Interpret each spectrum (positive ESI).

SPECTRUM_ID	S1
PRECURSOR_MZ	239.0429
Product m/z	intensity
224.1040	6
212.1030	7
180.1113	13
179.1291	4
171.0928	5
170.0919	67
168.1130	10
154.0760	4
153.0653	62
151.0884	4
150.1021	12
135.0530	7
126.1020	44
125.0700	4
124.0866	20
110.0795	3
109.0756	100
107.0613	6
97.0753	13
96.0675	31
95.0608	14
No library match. No formula scored well. Small ions: 97.0753 C5H9N2+, 95.0608 C5H7N2+. Retention time: 0.2 min.

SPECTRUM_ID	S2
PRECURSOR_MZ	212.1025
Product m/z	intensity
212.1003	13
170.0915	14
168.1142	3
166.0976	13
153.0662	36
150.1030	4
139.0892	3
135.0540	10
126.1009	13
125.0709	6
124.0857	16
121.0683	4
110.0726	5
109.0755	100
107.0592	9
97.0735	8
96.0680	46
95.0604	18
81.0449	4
Likely N-Acetyl-3-methylhistidine, CC(=O)NC(Cc1cncn1C)C(=O)O (C9H13N3O3, [M+H]+). Class: Carboxylic acids and derivatives. Estimated probability 0.75. Retention time: 0.2 min.
Assigned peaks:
212.1003 = C9H14N3O3+ precursor
170.0915 = C7H12N3O2+ (C2H2O lost)
166.0976 = C8H12N3O+ (CH2O2 lost)
153.0662 = C7H9N2O2+ (C2H5NO lost)
150.1030 = C8H12N3+ (CH2O3 lost)
135.0540 = C7H7N2O+ (C2H7NO2 lost)
125.0709 = C6H9N2O+ (C3H5NO2 lost)
124.0857 = C6H10N3+ (C3H4O3 lost)
109.0755 = C6H9N2+
107.0592 = C6H7N2+
95.0604 = C5H7N2+
Ranked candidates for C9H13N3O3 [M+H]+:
N-Acetyl-3-methylhistidine, CC(=O)NC(Cc1cncn1C)C(=O)O: 0.75
something else: 0.25

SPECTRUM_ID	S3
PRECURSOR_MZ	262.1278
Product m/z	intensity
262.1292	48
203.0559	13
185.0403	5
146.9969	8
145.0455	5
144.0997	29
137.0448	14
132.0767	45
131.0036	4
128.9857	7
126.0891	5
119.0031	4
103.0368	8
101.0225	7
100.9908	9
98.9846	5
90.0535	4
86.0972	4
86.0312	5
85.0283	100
Ion formula C11H20NO6+; adduct and structure open. A better scan would help confirm this. Estimated probability 0.97. Retention time: 0.3 min.
Assigned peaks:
262.1292 = C11H20NO6+ precursor
203.0559 = C8H11O6+ (C3H9N lost)
137.0448 = C4H9O5+
101.0225 = C4H5O3+
90.0535 = C3H8NO2+
86.0972 = C5H12N+
85.0283 = C4H5O2+

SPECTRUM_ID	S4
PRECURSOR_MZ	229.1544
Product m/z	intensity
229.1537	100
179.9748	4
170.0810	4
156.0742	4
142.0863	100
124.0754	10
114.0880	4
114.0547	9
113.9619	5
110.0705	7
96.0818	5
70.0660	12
[M]+ of C11H21N2O3; best candidate, uncertain: Tmap, CC(C(=O)N1CCCC1C(=O)[O-])[N+](C)(C)C. Estimated probability 0.66. Retention time: 0.4 min.
Assigned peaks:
229.1537 = C11H21N2O3+ precursor
142.0863 = C7H12NO2+ (C4H9NO lost)
124.0754 = C7H10NO+
114.0547 = C5H8NO2+
70.0660 = C4H8N+
Ranked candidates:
Tmap, CC(C(=O)N1CCCC1C(=O)[O-])[N+](C)(C)C as [M]+: 0.66
C[N+](C)(C)CCC(=O)N1CCCC1C(=O)O as [M]+ (in silico): 0.03
something else: 0.31

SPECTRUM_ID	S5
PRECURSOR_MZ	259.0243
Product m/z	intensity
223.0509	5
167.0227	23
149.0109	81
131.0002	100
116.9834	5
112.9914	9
Reads as metal adduct ion. Estimated probability 0.82. Retention time: 3.7 min.

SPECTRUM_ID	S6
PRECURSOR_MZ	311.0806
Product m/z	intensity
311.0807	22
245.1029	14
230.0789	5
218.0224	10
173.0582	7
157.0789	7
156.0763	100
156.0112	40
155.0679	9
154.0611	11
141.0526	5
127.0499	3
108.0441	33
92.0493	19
Likely Sulfadimethoxine, COc1cc(NS(=O)(=O)c2ccc(N)cc2)nc(OC)n1 (C12H14N4O4S, [M+H]+). Class: Benzene and substituted derivatives. Estimated probability 0.79. Retention time: 4.3 min.
Assigned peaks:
311.0807 = C12H15N4O4S+ precursor
245.1029 = C12H13N4O2+ (H2O2S lost)
218.0224 = C6H8N3O4S+ (C6H7N lost)
156.0763 = C6H10N3O2+
156.0112 = C6H6NO2S+
154.0611 = C6H8N3O2+
108.0441 = C6H6NO+
92.0493 = C6H6N+
Ranked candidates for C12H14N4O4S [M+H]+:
Sulfadimethoxine, COc1cc(NS(=O)(=O)c2ccc(N)cc2)nc(OC)n1: 0.79
sulphamoprine, COc1cc(OC)nc(NS(=O)(=O)c2ccc(N)cc2)n1: 0.09
Sulfadoxine, COc1ncnc(NS(=O)(=O)c2ccc(N)cc2)c1OC: 0.05
something else: 0.07

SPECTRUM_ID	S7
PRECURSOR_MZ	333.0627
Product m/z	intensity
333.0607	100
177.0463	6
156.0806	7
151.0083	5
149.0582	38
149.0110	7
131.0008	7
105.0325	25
Likely Sulfadimethoxine, COc1cc(NS(=O)(=O)c2ccc(N)cc2)nc(OC)n1 (C12H14N4O4S, [M+Na]+). Class: Benzene and substituted derivatives. Another ion of the same compound would help confirm this. Estimated probability 0.74. Retention time: 4.4 min.
Assigned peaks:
333.0607 = C12H14N4NaO4S+ precursor
156.0806 = C11H10N+
151.0083 = C7H5NOS+•
105.0325 = C7H5O+

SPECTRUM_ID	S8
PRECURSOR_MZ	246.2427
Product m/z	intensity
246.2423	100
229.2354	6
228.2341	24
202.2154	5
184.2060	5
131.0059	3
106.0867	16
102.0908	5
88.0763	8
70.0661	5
Ion formula C14H32NO2+; adduct and structure open. Estimated probability 1.00. Retention time: 5.1 min.
Assigned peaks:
246.2423 = C14H32NO2+ precursor
202.2154 = C12H28NO+ (C2H4O lost)
184.2060 = C12H26N+ (C2H6O2 lost)

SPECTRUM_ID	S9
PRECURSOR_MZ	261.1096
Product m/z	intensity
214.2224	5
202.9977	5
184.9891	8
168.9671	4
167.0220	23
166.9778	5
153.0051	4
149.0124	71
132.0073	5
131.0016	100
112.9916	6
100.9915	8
Reads as calcium adduct ion (CaC7H22N2O4Na+). Estimated probability 0.60. Retention time: 5.1 min.

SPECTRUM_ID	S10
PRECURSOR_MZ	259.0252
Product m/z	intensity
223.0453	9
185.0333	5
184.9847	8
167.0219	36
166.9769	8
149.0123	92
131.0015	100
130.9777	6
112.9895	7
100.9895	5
Reads as metal adduct ion. Estimated probability 0.82. Retention time: 5.3 min.

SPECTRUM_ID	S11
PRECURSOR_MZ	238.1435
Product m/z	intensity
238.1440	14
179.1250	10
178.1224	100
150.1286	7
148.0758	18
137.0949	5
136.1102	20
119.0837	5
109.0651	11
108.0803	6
Likely formula C13H19NO3 ([M+H]+, ion C13H20NO3+). Estimated probability 0.86. Retention time: 5.5 min.
Assigned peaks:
238.1440 = C13H20NO3+ precursor
178.1224 = C11H16NO+ (C2H4O2 lost)
148.0758 = C9H10NO+ (C4H10O2 lost)
137.0949 = C9H13O+
109.0651 = C7H9O+
108.0803 = C7H10N+

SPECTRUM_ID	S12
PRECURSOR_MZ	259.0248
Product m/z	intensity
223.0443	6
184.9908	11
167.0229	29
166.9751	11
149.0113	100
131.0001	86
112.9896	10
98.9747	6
Reads as metal adduct ion. Estimated probability 0.82. Retention time: 5.9 min.

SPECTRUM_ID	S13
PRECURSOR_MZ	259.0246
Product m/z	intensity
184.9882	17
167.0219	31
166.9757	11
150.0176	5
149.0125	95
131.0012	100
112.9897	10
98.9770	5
Reads as metal adduct ion. Estimated probability 0.82. Retention time: 6.4 min.

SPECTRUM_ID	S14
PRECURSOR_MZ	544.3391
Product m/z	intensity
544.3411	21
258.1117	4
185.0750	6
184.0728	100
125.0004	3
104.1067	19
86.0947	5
Likely the lipid LPC 20:4 (C28H50NO7P, [M+H]+). Estimated probability 0.88. Retention time: 6.8 min.
Assigned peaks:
544.3411 = C28H51NO7P+ precursor
258.1117 = C15H16NO3+
184.0728 = C5H15NO4P+
104.1067 = C5H14NO+

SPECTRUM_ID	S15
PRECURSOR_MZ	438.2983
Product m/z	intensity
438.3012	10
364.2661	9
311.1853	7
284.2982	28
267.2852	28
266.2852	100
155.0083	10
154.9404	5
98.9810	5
A weak lead: LPE O-16:1, C21H44NO6P, [M+H]+. A better scan would help confirm this. Estimated probability 0.58. Retention time: 7.2 min.
Assigned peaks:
438.3012 = C21H45NO6P+ precursor
266.2852 = C18H36N+

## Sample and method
Source given for the study: food metagenome
Mass spectrometer: maXis
Sample: material: lamb shoulder chops
Study: GFOP - subsets - Qemistree
Tags: food, global foodomics
Accession: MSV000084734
